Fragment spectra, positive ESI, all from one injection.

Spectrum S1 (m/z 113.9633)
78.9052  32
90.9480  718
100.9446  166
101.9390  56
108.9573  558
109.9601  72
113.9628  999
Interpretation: Likely inorganic or metal-containing ion. Estimated probability 0.80. tR 11.4 min.

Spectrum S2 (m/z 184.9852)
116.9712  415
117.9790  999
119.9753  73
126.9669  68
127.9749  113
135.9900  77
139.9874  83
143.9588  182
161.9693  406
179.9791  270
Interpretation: Likely inorganic or metal-containing ion. Estimated probability 0.80. tR 12.7 min.

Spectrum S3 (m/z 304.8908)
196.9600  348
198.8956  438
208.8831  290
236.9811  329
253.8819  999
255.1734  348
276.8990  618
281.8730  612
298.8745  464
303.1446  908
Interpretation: Likely inorganic or metal-containing ion. This scan alone may not settle the call. Estimated probability 0.74. tR 11.2 min.

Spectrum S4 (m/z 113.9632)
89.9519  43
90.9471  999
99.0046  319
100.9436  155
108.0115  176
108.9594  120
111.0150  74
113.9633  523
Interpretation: Likely inorganic or metal-containing ion. Estimated probability 0.80. tR 12.7 min.

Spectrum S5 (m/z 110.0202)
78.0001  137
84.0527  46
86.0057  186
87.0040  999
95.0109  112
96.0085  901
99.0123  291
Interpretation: Probably not a sample metabolite as such: magnesium adduct ion, MgC2H4N3O+. This scan alone may not settle the call. Estimated probability 0.90. tR 12.5 min.

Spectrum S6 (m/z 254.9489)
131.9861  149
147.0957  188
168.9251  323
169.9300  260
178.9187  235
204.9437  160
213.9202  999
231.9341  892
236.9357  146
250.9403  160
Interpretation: Likely inorganic or metal-containing ion. This scan alone may not settle the call. Estimated probability 0.78. tR 13.0 min.

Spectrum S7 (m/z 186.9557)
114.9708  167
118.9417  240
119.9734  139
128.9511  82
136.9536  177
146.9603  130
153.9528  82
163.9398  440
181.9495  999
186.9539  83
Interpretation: Likely inorganic or metal-containing ion. Estimated probability 0.80. tR 13.0 min.

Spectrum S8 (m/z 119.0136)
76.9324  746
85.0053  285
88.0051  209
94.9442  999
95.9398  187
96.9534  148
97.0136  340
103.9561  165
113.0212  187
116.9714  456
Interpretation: Likely inorganic or metal-containing ion. This scan alone may not settle the call. Estimated probability 0.62. tR 12.7 min.

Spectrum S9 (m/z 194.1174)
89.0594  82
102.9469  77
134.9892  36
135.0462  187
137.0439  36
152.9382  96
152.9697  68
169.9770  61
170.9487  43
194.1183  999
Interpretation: Tentative composition C11H16NO2+. tR 12.6 min.

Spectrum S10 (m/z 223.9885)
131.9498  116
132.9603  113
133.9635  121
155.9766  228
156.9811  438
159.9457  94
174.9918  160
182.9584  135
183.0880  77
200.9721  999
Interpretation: Likely inorganic or metal-containing ion. Estimated probability 0.80. tR 12.3 min.

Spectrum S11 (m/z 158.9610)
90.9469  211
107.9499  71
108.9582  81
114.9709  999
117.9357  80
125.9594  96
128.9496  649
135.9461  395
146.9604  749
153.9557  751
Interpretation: Likely inorganic or metal-containing ion. Estimated probability 0.80. tR 13.0 min.

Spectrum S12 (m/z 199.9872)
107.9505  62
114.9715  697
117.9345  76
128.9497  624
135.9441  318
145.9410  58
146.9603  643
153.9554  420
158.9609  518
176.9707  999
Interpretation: Likely inorganic or metal-containing ion. Estimated probability 0.80. tR 13.0 min.

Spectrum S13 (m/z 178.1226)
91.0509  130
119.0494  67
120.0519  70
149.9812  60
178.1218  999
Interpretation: Ion formula C11H16NO+; adduct and structure open. tR 12.3 min.

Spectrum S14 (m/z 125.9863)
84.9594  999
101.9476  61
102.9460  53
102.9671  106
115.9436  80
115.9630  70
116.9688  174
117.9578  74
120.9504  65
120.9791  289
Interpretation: Likely inorganic or metal-containing ion. Estimated probability 0.80. tR 13.0 min.

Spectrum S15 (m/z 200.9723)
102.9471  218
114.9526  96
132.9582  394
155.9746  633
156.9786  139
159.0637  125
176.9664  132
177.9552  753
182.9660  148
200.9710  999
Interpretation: Likely inorganic or metal-containing ion. Estimated probability 0.80. tR 12.3 min.

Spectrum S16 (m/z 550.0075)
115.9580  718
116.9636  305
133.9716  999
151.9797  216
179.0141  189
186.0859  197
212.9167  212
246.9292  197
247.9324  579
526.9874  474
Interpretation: Likely inorganic or metal-containing ion. This scan alone may not settle the call. Estimated probability 0.68. tR 11.2 min.

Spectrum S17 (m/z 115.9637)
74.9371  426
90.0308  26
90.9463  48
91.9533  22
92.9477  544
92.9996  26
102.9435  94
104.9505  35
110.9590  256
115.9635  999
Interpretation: Likely inorganic or metal-containing ion. Estimated probability 0.80. tR 12.7 min.

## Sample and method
Mass spectrometer: maXis
Sample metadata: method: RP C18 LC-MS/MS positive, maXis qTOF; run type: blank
Title: AMG 500 antibiotics 09222016
Tags: Fecal, American Gut, antibiotic
Accession: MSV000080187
